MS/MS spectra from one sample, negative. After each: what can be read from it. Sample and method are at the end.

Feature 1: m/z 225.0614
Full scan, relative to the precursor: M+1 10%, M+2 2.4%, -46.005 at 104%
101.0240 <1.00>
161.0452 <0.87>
Ion formula probably C7H13O8-. This ion alone may not settle the call. It comes off at 0.6 min. Collision energy 30.
Peaks: 101.0240 = C4H5O3- (loss of C3H8O5); 161.0452 = C6H9O5- (loss of CH2O2 + H2O)

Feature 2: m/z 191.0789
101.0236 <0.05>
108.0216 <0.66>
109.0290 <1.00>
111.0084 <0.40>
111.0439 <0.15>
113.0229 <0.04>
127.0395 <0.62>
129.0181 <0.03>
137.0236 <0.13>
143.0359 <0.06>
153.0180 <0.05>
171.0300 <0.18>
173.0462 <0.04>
Unassigned. The spectrum may be mixed. It comes off at 0.6 min. Collision energy 30.

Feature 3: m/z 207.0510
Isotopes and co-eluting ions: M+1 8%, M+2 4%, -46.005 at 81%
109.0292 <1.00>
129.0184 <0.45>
The ion is C7H11O7-. This scan alone may not settle the call. It comes off at 0.8 min. Collision energy 30.
Peaks: 109.0292 = C6H5O2- (loss of CH6O5); 129.0184 = C5H5O4- (loss of C2H6O3)

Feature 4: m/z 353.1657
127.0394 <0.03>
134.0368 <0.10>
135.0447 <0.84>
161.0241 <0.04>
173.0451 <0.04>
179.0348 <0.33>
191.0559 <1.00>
Tentative formulas, best first: C15H29O7S- (100% of fragment height). The spectrum may be mixed. It comes off at 1.4 min. Collision energy 30.

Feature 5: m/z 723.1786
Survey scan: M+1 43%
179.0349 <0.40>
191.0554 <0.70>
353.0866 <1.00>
Ion formula probably C32H35O19-. Likely class: Organooxygen compounds. It comes off at 1.5 min. Collision energy 30.
Peaks: 179.0349 = C9H7O4-; 191.0554 = C7H11O6-; 353.0866 = C16H17O9-

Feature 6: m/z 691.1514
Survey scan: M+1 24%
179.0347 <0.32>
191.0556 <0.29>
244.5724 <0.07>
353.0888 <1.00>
Ion C31H31O18-, likely [M-H]- of C31H32O18; structure open. Likely class: Organooxygen compounds. It comes off at 1.6 min. Collision energy 30.
Peaks: 179.0347 = C9H7O4-; 191.0556 = C7H11O6-; 353.0888 = C16H17O9-

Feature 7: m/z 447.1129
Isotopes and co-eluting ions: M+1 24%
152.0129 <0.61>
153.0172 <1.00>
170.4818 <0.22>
The ion is C18H23O13-. This scan alone may not settle the call. Much of the strong signal is not assigned to this ion. It comes off at 1.6 min. Collision energy 30.

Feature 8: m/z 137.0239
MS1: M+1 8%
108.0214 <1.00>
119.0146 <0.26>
Ion formula probably C7H5O3-. Possibly formed in the source. It comes off at 1.9 min. Collision energy 30.
Peaks: 108.0214 = C6H4O2-•

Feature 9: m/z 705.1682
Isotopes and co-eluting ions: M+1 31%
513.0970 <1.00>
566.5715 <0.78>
Ion formula probably C32H33O18-. This ion alone may not settle the call. Much of the strong signal is not assigned to this ion. It comes off at 1.9 min. Collision energy 30.

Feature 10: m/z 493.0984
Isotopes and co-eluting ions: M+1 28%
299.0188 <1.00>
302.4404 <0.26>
The ion is C22H21O13-. This scan alone may not settle the call. It comes off at 2.2 min. Collision energy 30.

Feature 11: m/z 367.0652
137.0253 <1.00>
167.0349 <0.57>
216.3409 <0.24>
Ion formula probably C14H16NaO10-. This ion alone may not settle the call. It comes off at 2.4 min. Collision energy 30.

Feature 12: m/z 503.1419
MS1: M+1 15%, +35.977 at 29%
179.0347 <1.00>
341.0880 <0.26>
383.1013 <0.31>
Ion C21H27O14-, likely [M-H]- of C21H28O14; structure open. It comes off at 2.4 min. Collision energy 30.
Peaks: 179.0347 = C9H7O4-; 341.0880 = C15H17O9- (loss of C6H10O5)
Structure candidates for C21H28O14 [M-H]-, most likely first: O=C(C=Cc1ccc(OC2OC(CO)C(O)C(O)C2O)c(O)c1)OC1OC(CO)C(O)C(O)C1O, p=35%; O=C(C=Cc1ccc(O)c(O)c1)OC1OC(COC2OC(CO)C(O)C(O)C2O)C(O)C(O)C1O, p=8%; O=C(C=Cc1ccc(O)c(OC2OC(CO)C(O)C(O)C2O)c1)OC1OC(CO)C(O)C(O)C1O, p=8%; other, p=49%

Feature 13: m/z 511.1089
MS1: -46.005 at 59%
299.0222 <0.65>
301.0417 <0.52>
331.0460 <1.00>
The ion is C22H23O14-. It comes off at 2.6 min. Collision energy 30.
Peaks: 301.0417 = C8H13O12-; 331.0460 = C16H11O8- (loss of C6H12O6)

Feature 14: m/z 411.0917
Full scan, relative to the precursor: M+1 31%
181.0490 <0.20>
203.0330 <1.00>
Ion formula probably C16H20NaO11-. This ion alone may not settle the call. It comes off at 2.7 min. Collision energy 30.
Peaks: 181.0490 = C7H10NaO4-; 203.0330 = C9H8NaO4-

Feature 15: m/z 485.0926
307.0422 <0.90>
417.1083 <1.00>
Ion formula probably C20H21O14-. This scan alone may not settle the call. Much of the strong signal is not assigned to this ion. It comes off at 2.7 min. Collision energy 30.

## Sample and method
Organism or sample type: Ipomoea batatas
Mass spectrometer: Shimadzu LCMS-9030
Run details: material: leaves; method: reversed-phase C18, negative mode, Shimadzu LCMS-9030 qTOF; extract: 80% methanol; strain: Atacama; chromatography: Reversed phase; Shim pack Velox C18 (100 x 2.1 mm, 2.7 um); sample source: leaves Biological Replication
Project: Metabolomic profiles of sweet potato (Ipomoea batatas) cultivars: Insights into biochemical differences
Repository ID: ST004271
